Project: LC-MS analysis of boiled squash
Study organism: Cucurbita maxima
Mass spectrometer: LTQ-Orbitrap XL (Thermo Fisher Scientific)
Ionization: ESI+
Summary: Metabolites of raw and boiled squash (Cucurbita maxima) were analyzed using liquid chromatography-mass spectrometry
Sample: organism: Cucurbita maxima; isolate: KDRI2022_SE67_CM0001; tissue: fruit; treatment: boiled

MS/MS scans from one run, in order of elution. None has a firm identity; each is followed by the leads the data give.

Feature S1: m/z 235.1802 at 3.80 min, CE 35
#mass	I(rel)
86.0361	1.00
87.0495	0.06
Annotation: Ion formula probably C14H23N2O+. Much of the strong signal is not assigned to this ion.

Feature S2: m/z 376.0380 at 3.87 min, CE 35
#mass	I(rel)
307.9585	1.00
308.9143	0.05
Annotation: Ion formula probably C15H17Cl3N3O2+. A better scan would help confirm this. Much of the strong signal is not assigned to this ion.

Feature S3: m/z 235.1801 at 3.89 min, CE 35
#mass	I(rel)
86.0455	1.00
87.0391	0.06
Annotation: Ion formula probably C14H23N2O+. Much of the strong signal is not assigned to this ion.

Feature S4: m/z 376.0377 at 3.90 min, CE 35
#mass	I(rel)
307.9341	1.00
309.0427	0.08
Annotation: Ion formula probably C15H17Cl3N3O2+. A better scan would help confirm this. Much of the strong signal is not assigned to this ion.

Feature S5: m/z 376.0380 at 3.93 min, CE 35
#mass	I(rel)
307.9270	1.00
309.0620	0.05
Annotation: Ion formula probably C15H17Cl3N3O2+. A better scan would help confirm this. Much of the strong signal is not assigned to this ion.

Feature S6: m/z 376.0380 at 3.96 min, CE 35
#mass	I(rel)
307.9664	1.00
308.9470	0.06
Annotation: Tentatively Prochloraz, CCCN(CCOc1c(Cl)cc(Cl)cc1Cl)C(=O)n1ccnc1 (C15H16Cl3N3O2, [M+H]+). A better scan would help confirm this.
Ranked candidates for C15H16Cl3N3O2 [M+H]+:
- Prochloraz, CCCN(CCOc1c(Cl)cc(Cl)cc1Cl)C(=O)n1ccnc1, p=69%
- something else, p=31%

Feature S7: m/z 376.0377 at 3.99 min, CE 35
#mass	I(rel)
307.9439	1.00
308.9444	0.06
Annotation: Ion formula probably C15H17Cl3N3O2+. A better scan would help confirm this. Much of the strong signal is not assigned to this ion.

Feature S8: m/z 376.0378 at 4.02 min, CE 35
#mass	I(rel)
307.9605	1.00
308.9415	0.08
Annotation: Ion formula probably C15H17Cl3N3O2+. A better scan would help confirm this. Much of the strong signal is not assigned to this ion.

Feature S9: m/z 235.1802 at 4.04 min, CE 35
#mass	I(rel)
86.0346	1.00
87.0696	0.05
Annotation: Ion formula probably C14H23N2O+. Much of the strong signal is not assigned to this ion.

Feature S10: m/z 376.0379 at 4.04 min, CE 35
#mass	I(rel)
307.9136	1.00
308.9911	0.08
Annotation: Ion formula probably C15H17Cl3N3O2+. A better scan would help confirm this. Much of the strong signal is not assigned to this ion.

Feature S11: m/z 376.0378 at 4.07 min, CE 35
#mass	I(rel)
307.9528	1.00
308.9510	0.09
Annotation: Ion formula probably C15H17Cl3N3O2+. A better scan would help confirm this. Much of the strong signal is not assigned to this ion.

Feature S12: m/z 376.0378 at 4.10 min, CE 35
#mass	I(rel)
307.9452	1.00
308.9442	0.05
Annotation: Ion formula probably C15H17Cl3N3O2+. A better scan would help confirm this. Much of the strong signal is not assigned to this ion.

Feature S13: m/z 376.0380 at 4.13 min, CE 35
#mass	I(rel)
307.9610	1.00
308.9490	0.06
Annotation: Ion formula probably C15H17Cl3N3O2+. A better scan would help confirm this. Much of the strong signal is not assigned to this ion.

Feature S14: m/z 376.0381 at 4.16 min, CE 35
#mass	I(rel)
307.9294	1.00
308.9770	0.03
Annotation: Ion formula probably C15H17Cl3N3O2+. A better scan would help confirm this. Much of the strong signal is not assigned to this ion.

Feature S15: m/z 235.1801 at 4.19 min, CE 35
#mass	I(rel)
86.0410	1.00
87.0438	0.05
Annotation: Ion formula probably C14H23N2O+. Much of the strong signal is not assigned to this ion.

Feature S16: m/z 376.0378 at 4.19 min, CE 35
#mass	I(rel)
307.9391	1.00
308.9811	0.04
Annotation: Ion formula probably C15H17Cl3N3O2+. A better scan would help confirm this. Much of the strong signal is not assigned to this ion.
